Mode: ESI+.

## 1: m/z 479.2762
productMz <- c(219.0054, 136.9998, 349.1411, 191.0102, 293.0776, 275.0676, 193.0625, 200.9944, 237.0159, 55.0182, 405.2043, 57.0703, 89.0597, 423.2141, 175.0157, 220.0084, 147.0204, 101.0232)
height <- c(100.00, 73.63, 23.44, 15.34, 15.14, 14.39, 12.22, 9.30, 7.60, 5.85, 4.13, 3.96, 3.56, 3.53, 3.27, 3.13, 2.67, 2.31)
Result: Ranked ion formulas (unconfirmed): C23H44O8P+ 0.73; C28H40NaO5+ 0.12. If right, neutral C23H43O8P, [M+H]+. If C23H44O8P+: main product ions: 405.2043 C19H34O7P+, 349.1411 C15H26O7P+, 293.0776 C11H18O7P+, 237.0159 C7H10O7P+, 219.0054 C7H8O6P+, 200.9944 C7H6O5P+, 193.0625 C7H14O4P+, 191.0102 C6H8O5P+, 136.9998 C3H6O4P+, 55.0182 C3H3O+. tR 297 s.

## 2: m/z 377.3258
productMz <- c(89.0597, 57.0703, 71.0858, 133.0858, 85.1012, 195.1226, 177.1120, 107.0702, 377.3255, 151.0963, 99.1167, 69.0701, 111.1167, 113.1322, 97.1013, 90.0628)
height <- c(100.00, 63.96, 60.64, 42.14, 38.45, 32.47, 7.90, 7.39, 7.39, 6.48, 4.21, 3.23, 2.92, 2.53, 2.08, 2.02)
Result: Tentatively 2-[2-[2-(2-tridecoxyethoxy)ethoxy]ethoxy]ethanol, CCCCCCCCCCCCCOCCOCCOCCOCCO or a related isomer (C21H44O5, [M+H]+). Likely class: Organooxygen compounds. Confidence 0.58. tR 297 s.
Chance of each structure for C21H44O5 [M+H]+: 2-[2-[2-(2-tridecoxyethoxy)ethoxy]ethoxy]ethanol, CCCCCCCCCCCCCOCCOCCOCCOCCO (0.58) | other (0.42)
Peak assignments: 377.3255 C21H45O5+ precursor | 195.1226 C8H19O5+ (C13H26 lost) | 151.0963 C6H15O4+ | 107.0702 C4H11O3+ | 99.1167 C7H15+ | 85.1012 C6H13+ | 71.0858 C5H11+ | 57.0703 C4H9+

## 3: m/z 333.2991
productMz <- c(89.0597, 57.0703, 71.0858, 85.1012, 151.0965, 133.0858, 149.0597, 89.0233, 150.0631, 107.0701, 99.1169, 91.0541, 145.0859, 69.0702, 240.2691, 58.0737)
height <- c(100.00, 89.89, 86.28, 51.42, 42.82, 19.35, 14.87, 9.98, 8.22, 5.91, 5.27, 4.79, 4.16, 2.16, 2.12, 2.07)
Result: Tentatively 2-[2-(2-tridecoxyethoxy)ethoxy]ethanol, CCCCCCCCCCCCCOCCOCCOCCO or a related isomer (C19H40O4, [M+H]+). Likely class: Organooxygen compounds. Confidence 0.64. tR 298 s.
Chance of each structure for C19H40O4 [M+H]+: 2-[2-(2-tridecoxyethoxy)ethoxy]ethanol, CCCCCCCCCCCCCOCCOCCOCCO (0.64) | 2-[2-[2-(11-methyldodecoxy)ethoxy]ethoxy]ethanol, CC(C)CCCCCCCCCCOCCOCCOCCO (0.04) | other (0.32)
Peak assignments: 151.0965 C6H15O4+ (C13H26 lost) | 145.0859 C7H13O3+ (C12H28O lost) | 107.0701 C4H11O3+ | 99.1169 C7H15+ | 91.0541 C7H7+ | 89.0233 C3H5O3+ | 85.1012 C6H13+ | 71.0858 C5H11+ | 57.0703 C4H9+

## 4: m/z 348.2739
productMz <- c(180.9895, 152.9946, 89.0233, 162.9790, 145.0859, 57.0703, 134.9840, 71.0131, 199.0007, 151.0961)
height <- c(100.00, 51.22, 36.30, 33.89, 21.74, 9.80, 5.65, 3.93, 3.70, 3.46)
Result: The ion is C18H38NO5+. This scan alone may not settle the call. Much of the strong signal is not assigned to this ion. tR 299 s.

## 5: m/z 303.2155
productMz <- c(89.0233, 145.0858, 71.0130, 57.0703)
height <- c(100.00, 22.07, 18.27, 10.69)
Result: Tentatively dibutyl 2-butoxybutanedioate, CCCCOC(=O)CC(OCCCC)C(=O)OCCCC (C16H30O5, [M+H]+). Confidence 0.60. tR 299 s.
Chance of each structure for C16H30O5 [M+H]+: dibutyl 2-butoxybutanedioate, CCCCOC(=O)CC(OCCCC)C(=O)OCCCC (0.60) | bis(2-methylpropyl) 2-(2-methylpropoxy)butanedioate, CC(C)COC(=O)CC(OCC(C)C)C(=O)OCC(C)C (0.09) | other (0.31)
Peak assignments: 145.0858 C7H13O3+ (C9H18O2 lost) | 89.0233 C3H5O3+ | 71.0130 C3H3O2+ | 57.0703 C4H9+

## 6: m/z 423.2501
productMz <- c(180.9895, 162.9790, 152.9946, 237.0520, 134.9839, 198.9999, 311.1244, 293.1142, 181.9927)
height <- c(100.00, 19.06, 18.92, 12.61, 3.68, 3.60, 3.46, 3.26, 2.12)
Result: Tentatively dibutyl 2-dibutoxyphosphorylbutanedioate, CCCCOC(=O)CC(C(=O)OCCCC)P(=O)(OCCCC)OCCCC (C20H39O7P, [M+H]+). Likely class: Organic phosphonic acids and derivatives. Confidence 0.63. tR 299 s.
Chance of each structure for C20H39O7P [M+H]+: dibutyl 2-dibutoxyphosphorylbutanedioate, CCCCOC(=O)CC(C(=O)OCCCC)P(=O)(OCCCC)OCCCC (0.63) | other (0.37)
Peak assignments: 237.0520 C8H14O6P+ (C12H26O lost) | 180.9895 C4H6O6P+ | 162.9790 C4H4O5P+ | 152.9946 C3H6O5P+

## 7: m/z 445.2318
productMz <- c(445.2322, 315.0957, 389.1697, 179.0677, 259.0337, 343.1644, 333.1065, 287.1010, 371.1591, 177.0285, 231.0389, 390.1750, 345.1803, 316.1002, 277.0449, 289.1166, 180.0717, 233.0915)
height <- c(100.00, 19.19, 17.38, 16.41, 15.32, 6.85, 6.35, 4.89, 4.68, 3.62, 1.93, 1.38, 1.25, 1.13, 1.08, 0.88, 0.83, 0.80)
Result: Tentatively dibutyl 2-dibutoxyphosphorylbutanedioate, CCCCOC(=O)CC(C(=O)OCCCC)P(=O)(OCCCC)OCCCC (C20H39O7P, [M+Na]+). Likely class: Organic phosphonic acids and derivatives. Confidence 0.54. tR 299 s.
Chance of each structure for C20H39O7P [M+Na]+: dibutyl 2-dibutoxyphosphorylbutanedioate, CCCCOC(=O)CC(C(=O)OCCCC)P(=O)(OCCCC)OCCCC (0.54) | CC(C)COC(=O)CC(C(=O)OCC(C)C)P(=O)(OCC(C)C)OCC(C)C (in silico) (0.06) | other (0.40)
Peak assignments: 445.2322 C20H39NaO7P+ precursor | 389.1697 C16H31NaO7P+ (C4H8 lost) | 371.1591 C16H29NaO6P+ (C4H10O lost) | 345.1803 C15H31NaO5P+ (C5H8O2 lost) | 343.1644 C15H29NaO5P+ (C5H10O2 lost) | 333.1065 C12H23NaO7P+ (C8H16 lost) | 315.0957 C12H21NaO6P+ (C8H18O lost) | 289.1166 C11H23NaO5P+ (C9H16O2 lost) | 287.1010 C11H21NaO5P+ (C9H18O2 lost) | 277.0449 C8H15NaO7P+ (C12H24 lost) | 259.0337 C8H13NaO6P+ (C12H26O lost) | 233.0915 C8H19NaO4P+ | 231.0389 C7H13NaO5P+ | 179.0677 C8H12NaO3+ | 177.0285 C4H11NaO4P+

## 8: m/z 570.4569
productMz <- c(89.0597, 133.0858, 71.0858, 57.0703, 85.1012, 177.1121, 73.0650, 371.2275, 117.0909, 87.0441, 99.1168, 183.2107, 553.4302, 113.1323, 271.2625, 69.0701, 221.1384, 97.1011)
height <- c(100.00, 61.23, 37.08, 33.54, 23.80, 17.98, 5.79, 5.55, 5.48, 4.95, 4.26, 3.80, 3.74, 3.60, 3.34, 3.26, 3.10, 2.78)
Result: Tentatively CCCCCCCCCCCCCOCCOCCOCCOCCOCCOCCOCCOCCO or a related isomer (C29H60O9, [M+NH4]+). Confidence 0.52. tR 300 s.
Chance of each structure for C29H60O9 [M+NH4]+: CCCCCCCCCCCCCOCCOCCOCCOCCOCCOCCOCCOCCO (0.41) | CC(C)CCCCCCCCCCOCCOCCOCCOCCOCCOCCOCCOCCO (0.10) | other (0.49)
Peak assignments: 371.2275 C16H35O9+ (C13H29N lost) | 177.1121 C8H17O4+ | 133.0858 C6H13O3+ | 117.0909 C6H13O2+ | 99.1168 C7H15+ | 89.0597 C4H9O2+ | 87.0441 C4H7O2+ | 85.1012 C6H13+ | 73.0650 C4H9O+ | 71.0858 C5H11+ | 57.0703 C4H9+

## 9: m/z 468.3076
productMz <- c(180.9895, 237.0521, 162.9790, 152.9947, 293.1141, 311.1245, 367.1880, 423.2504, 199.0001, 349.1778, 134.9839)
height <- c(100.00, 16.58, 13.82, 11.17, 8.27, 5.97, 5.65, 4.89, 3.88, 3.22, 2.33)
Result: Ion C22H47NO7P+, likely [M+NH4]+ of C22H43O7P; structure open. Confidence 0.74. tR 300 s.
Peak assignments: 423.2504 C20H40O7P+ (C2H7N lost) | 367.1880 C16H32O7P+ (C6H15N lost) | 311.1245 C12H24O7P+ (C10H23N lost) | 237.0521 C8H14O6P+ | 180.9895 C4H6O6P+ | 162.9790 C4H4O5P+ | 152.9947 C3H6O5P+

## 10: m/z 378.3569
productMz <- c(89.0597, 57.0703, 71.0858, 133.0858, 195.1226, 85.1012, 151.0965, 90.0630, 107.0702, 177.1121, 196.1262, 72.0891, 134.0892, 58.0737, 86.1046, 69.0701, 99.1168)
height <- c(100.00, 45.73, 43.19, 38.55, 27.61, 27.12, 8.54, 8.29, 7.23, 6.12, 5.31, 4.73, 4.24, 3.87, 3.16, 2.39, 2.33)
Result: Tentatively 2-[2-(2-pentadecoxyethoxy)ethoxy]ethanol, CCCCCCCCCCCCCCCOCCOCCOCCO or a related isomer (C21H44O4, [M+NH4]+). Likely class: Organooxygen compounds. Confidence 0.52. tR 302 s.
Chance of each structure for C21H44O4 [M+NH4]+: 2-[2-(2-pentadecoxyethoxy)ethoxy]ethanol, CCCCCCCCCCCCCCCOCCOCCOCCO (0.52) | other (0.48)
Peak assignments: 151.0965 C6H15O4+ | 107.0702 C4H11O3+ | 85.1012 C6H13+ | 71.0858 C5H11+ | 57.0703 C4H9+

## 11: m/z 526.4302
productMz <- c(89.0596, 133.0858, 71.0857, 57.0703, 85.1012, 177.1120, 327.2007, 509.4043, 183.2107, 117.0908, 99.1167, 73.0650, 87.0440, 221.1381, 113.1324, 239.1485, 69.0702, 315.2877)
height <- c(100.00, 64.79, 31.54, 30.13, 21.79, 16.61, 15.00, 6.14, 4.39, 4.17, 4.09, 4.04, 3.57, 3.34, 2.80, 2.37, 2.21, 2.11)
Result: Tentatively CCCCCCCCCCCCCOCCOCCOCCOCCOCCOCCOCCO or a related isomer (C27H56O8, [M+NH4]+). Likely class: Organooxygen compounds. Confidence 0.69. tR 302 s.
Chance of each structure for C27H56O8 [M+NH4]+: CCCCCCCCCCCCCOCCOCCOCCOCCOCCOCCOCCO (0.69) | CC(C)CCCCCCCCCCOCCOCCOCCOCCOCCOCCOCCO (0.04) | other (0.27)
Peak assignments: 509.4043 C27H57O8+ (NH3 lost) | 327.2007 C14H31O8+ (C13H29N lost) | 183.2107 C13H27+ | 117.0908 C6H13O2+ | 99.1167 C7H15+ | 85.1012 C6H13+ | 73.0650 C4H9O+ | 71.0857 C5H11+ | 57.0703 C4H9+

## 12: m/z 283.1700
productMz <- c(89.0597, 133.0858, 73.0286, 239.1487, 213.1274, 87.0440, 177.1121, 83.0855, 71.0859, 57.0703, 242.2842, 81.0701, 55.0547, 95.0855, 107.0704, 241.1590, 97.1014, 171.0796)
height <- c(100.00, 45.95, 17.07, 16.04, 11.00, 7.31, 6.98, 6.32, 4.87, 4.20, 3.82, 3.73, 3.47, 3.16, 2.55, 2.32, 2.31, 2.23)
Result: Small ions: 133.0858 C6H13O3+, 89.0597 C4H9O2+, 87.0440 C4H7O2+, 83.0855 C6H11+, 73.0286 C3H5O2+. Often a marker: 133.0858 (polyethylene glycol unit), 89.0597 (polyethylene glycol unit); isomers are possible. tR 303 s.

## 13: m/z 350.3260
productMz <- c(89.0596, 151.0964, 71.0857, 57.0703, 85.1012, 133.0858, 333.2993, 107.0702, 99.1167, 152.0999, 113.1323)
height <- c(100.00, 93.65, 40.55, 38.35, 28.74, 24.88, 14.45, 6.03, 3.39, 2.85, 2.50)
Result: Tentatively 2-[2-(2-tridecoxyethoxy)ethoxy]ethanol, CCCCCCCCCCCCCOCCOCCOCCO or a related isomer (C19H40O4, [M+NH4]+). Likely class: Organooxygen compounds. Confidence 0.59. tR 303 s.
Chance of each structure for C19H40O4 [M+NH4]+: 2-[2-(2-tridecoxyethoxy)ethoxy]ethanol, CCCCCCCCCCCCCOCCOCCOCCO (0.59) | 2-[2-[2-(11-methyldodecoxy)ethoxy]ethoxy]ethanol, CC(C)CCCCCCCCCCOCCOCCOCCO (0.07) | other (0.34)
Peak assignments: 333.2993 C19H41O4+ (NH3 lost) | 151.0964 C6H15O4+ (C13H29N lost) | 107.0702 C4H11O3+ | 85.1012 C6H13+ | 71.0857 C5H11+ | 57.0703 C4H9+

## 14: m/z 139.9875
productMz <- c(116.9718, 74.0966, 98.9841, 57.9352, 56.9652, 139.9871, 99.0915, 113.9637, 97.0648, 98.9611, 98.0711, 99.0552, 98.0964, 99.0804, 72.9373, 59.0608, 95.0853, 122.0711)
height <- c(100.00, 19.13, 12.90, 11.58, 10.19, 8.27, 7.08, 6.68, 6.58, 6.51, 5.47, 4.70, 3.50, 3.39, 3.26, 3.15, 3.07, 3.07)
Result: Reads as nickel adduct ion (NiC4H6N2+). Confidence 0.60. tR 303 s.

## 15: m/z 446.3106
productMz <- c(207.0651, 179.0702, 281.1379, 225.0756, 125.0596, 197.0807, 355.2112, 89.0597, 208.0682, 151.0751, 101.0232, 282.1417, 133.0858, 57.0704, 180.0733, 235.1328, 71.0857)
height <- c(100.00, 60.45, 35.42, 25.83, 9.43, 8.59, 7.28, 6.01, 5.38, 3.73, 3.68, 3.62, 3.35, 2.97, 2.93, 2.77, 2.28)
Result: Ion C23H44NO7+, likely [M+NH4]+ of C23H40O7; structure open. Confidence 0.82. tR 305 s.
Peak assignments: 225.0756 C11H13O5+ | 207.0651 C11H11O4+ | 197.0807 C10H13O4+ | 179.0702 C10H11O3+ | 125.0596 C7H9O2+ | 89.0597 C4H9O2+

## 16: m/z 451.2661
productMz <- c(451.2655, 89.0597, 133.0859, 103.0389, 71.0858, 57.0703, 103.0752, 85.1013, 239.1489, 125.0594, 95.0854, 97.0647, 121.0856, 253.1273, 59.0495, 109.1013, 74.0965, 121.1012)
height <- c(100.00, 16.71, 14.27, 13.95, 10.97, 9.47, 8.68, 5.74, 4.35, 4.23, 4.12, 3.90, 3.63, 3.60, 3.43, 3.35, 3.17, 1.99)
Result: Small ions: 133.0859 C6H13O3+, 125.0594 C7H9O2+, 121.1012 C9H13+, 121.0856 C5H13O3+, 109.1013 C8H13+, 103.0752 C5H11O2+, 103.0389 C4H7O3+, 97.0647 C6H9O+, 95.0854 C7H11+, 89.0597 C4H9O2+, 85.1013 C6H13+, 74.0965 C4H12N+, 71.0858 C5H11+, 59.0495 C3H7O+, 57.0703 C4H9+. Often a marker: 133.0859 (polyethylene glycol unit), 89.0597 (polyethylene glycol unit); isomers are possible. tR 305 s.

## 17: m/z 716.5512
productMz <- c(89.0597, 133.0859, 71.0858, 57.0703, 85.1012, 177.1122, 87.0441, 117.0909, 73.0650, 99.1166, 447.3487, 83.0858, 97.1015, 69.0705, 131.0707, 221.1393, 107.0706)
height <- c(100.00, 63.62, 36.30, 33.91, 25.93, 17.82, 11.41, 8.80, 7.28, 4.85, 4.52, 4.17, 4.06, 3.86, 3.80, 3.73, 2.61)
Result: Tentatively CCCCCCCCCCCCCCOCCOCCOCCOCCOCCOCCOCCOCCOCCOCCOCCO or a related isomer (C36H74O12, [M+NH4]+). Likely class: Organooxygen compounds. Confidence 0.57. tR 306 s.
Chance of each structure for C36H74O12 [M+NH4]+: CCCCCCCCCCCCCCOCCOCCOCCOCCOCCOCCOCCOCCOCCOCCOCCO (0.57) | other (0.43)
Peak assignments: 177.1122 C8H17O4+ | 133.0859 C6H13O3+ | 117.0909 C6H13O2+ | 99.1166 C7H15+ | 97.1015 C7H13+ | 89.0597 C4H9O2+ | 87.0441 C4H7O2+ | 85.1012 C6H13+ | 83.0858 C6H11+ | 73.0650 C4H9O+ | 71.0858 C5H11+ | 57.0703 C4H9+

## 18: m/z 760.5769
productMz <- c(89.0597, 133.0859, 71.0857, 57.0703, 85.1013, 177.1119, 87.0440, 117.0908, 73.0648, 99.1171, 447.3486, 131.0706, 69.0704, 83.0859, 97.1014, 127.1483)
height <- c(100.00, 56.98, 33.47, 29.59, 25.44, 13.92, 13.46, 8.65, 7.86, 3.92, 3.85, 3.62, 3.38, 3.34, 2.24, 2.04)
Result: Tentatively CCCCCCCCCCCCCCOCCOCCOCCOCCOCCOCCOCCOCCOCCOCCOCCOCCO or a related isomer (C38H78O13, [M+NH4]+). Likely class: Organooxygen compounds. Confidence 0.53. tR 306 s.
Chance of each structure for C38H78O13 [M+NH4]+: CCCCCCCCCCCCCCOCCOCCOCCOCCOCCOCCOCCOCCOCCOCCOCCOCCO (0.53) | other (0.47)
Peak assignments: 177.1119 C8H17O4+ | 133.0859 C6H13O3+ | 117.0908 C6H13O2+ | 89.0597 C4H9O2+ | 87.0440 C4H7O2+ | 85.1013 C6H13+ | 73.0648 C4H9O+ | 71.0857 C5H11+ | 57.0703 C4H9+

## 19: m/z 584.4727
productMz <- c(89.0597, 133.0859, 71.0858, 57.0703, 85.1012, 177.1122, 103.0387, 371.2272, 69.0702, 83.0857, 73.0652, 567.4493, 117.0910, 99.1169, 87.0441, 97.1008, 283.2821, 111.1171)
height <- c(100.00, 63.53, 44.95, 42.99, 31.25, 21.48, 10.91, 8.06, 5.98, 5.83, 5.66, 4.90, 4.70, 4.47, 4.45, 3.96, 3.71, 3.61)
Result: Tentatively CCCCCCCCCCCCCCOCCOCCOCCOCCOCCOCCOCCOCCO or a related isomer (C30H62O9, [M+NH4]+). Confidence 0.50. tR 306 s.
Chance of each structure for C30H62O9 [M+NH4]+: CCCCCCCCCCCCCCOCCOCCOCCOCCOCCOCCOCCOCCO (0.50) | other (0.50)
Peak assignments: 371.2272 C16H35O9+ | 177.1122 C8H17O4+ | 133.0859 C6H13O3+ | 117.0910 C6H13O2+ | 103.0387 C4H7O3+ | 99.1169 C7H15+ | 89.0597 C4H9O2+ | 87.0441 C4H7O2+ | 85.1012 C6H13+ | 83.0857 C6H11+ | 73.0652 C4H9O+ | 71.0858 C5H11+ | 69.0702 C5H9+ | 57.0703 C4H9+

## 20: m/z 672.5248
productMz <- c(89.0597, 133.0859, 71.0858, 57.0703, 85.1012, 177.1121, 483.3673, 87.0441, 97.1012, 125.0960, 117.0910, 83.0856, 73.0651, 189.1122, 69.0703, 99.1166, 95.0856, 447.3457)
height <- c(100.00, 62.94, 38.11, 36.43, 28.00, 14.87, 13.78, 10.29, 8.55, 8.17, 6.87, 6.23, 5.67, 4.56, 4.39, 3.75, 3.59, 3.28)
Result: Tentatively CCCCCCCCCCCCCCOCCOCCOCCOCCOCCOCCOCCOCCOCCOCCO or a related isomer (C34H70O11, [M+NH4]+). Likely class: Organooxygen compounds. Confidence 0.59. tR 307 s.
Chance of each structure for C34H70O11 [M+NH4]+: CCCCCCCCCCCCCCOCCOCCOCCOCCOCCOCCOCCOCCOCCOCCO (0.59) | other (0.41)
Peak assignments: 189.1122 C9H17O4+ | 177.1121 C8H17O4+ | 133.0859 C6H13O3+ | 125.0960 C8H13O+ | 117.0910 C6H13O2+ | 97.1012 C7H13+ | 89.0597 C4H9O2+ | 87.0441 C4H7O2+ | 85.1012 C6H13+ | 83.0856 C6H11+ | 73.0651 C4H9O+ | 71.0858 C5H11+ | 69.0703 C5H9+ | 57.0703 C4H9+

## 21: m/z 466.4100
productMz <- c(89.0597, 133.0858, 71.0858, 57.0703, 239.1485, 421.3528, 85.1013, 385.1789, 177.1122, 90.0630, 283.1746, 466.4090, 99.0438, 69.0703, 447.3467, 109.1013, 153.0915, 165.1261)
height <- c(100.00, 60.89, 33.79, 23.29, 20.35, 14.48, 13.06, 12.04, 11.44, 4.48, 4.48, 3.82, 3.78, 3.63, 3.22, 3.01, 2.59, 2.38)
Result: Tentatively CCCCCCCCCCCCCCCOCCOCCOCCOCCOCCO or a related isomer (C25H52O6, [M+NH4]+). Likely class: Organooxygen compounds. Confidence 0.55. tR 308 s.
Chance of each structure for C25H52O6 [M+NH4]+: CCCCCCCCCCCCCCCOCCOCCOCCOCCOCCO (0.55) | other (0.45)
Peak assignments: 466.4090 C25H56NO6+ precursor | 421.3528 C23H49O6+ (C2H7N lost) | 239.1485 C10H23O6+ | 85.1013 C6H13+ | 71.0858 C5H11+ | 57.0703 C4H9+

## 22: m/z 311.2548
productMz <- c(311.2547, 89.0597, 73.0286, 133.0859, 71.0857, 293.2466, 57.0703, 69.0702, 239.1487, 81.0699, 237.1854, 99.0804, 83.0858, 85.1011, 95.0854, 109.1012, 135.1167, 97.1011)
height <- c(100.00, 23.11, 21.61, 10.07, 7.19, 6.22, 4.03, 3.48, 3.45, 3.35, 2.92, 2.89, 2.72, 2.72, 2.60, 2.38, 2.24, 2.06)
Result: Small ions: 133.0859 C6H13O3+, 109.1012 C8H13+, 99.0804 C6H11O+, 97.1011 C7H13+, 95.0854 C7H11+, 89.0597 C4H9O2+, 85.1011 C6H13+, 83.0858 C6H11+, 81.0699 C6H9+, 73.0286 C3H5O2+, 71.0857 C5H11+, 69.0702 C5H9+, 57.0703 C4H9+. Often a marker: 133.0859 (polyethylene glycol unit), 89.0597 (polyethylene glycol unit); isomers are possible. tR 309 s.

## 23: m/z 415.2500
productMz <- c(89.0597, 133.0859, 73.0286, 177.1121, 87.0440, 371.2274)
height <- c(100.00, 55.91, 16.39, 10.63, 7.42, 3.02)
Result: Ranked ion formulas (unconfirmed): C22H39O5S+ 0.21. Small ions: 133.0859 C6H13O3+, 89.0597 C4H9O2+, 87.0440 C4H7O2+, 73.0286 C3H5O2+. Often a marker: 133.0859 (polyethylene glycol unit), 89.0597 (polyethylene glycol unit); isomers are possible. tR 310 s.

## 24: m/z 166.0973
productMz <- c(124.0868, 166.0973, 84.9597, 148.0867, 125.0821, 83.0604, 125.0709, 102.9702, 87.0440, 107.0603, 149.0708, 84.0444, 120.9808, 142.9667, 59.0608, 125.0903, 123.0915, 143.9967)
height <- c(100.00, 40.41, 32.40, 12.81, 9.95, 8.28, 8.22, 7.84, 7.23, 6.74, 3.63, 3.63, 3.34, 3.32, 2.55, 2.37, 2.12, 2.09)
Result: Ion C8H12N3O+, likely [M+H]+ of C8H11N3O; structure open. Confidence 0.87. tR 310 s.
Chance of each structure for C8H11N3O [M+H]+: N-(2,4-diaminophenyl)acetamide, CC(=O)Nc1ccc(N)cc1N (0.08) | CC(=O)Nc1cnc(C)nc1C (in silico) (0.05) | N-(2,5-dimethylpyrimidin-4-yl)acetamide, CC(=O)Nc1nc(C)ncc1C (in silico) (0.03) | other (0.84)
Peak assignments: 166.0973 C8H12N3O+ precursor | 148.0867 C8H10N3+ (H2O lost) | 125.0709 C6H9N2O+ (C2H3N lost) | 124.0868 C6H10N3+ (C2H2O lost) | 107.0603 C6H7N2+ (C2H5NO lost) | 83.0604 C4H7N2+ (C4H5NO lost)

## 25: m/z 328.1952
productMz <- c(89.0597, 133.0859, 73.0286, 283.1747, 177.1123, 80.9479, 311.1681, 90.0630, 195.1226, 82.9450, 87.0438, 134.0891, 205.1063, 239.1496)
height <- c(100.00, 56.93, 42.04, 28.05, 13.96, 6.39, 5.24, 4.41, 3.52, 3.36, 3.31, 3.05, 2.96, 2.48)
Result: [M+NH4]+ of C13H26O8, probably O=COCCOCCOCCOCCOCCOCCO. Likely class: Carboxylic acids and derivatives. Confidence 0.75. tR 311 s.
Chance of each structure for C13H26O8 [M+NH4]+: O=COCCOCCOCCOCCOCCOCCO (0.75) | other (0.25)
Peak assignments: 283.1747 C12H27O7+ (CH3NO lost) | 177.1123 C8H17O4+ (*CCOCCOCCOCCO) | 133.0859 C6H13O3+ (*CCOCCOCCO) | 89.0597 C4H9O2+ (*CCOCCO) | 73.0286 C3H5O2+

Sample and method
Source given for the study: environmental samples
MS platform: Q Exactive
Preparation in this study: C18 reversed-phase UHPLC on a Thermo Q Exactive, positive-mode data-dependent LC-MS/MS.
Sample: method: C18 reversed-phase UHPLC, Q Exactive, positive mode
Study: EMP 500 Metabolomics
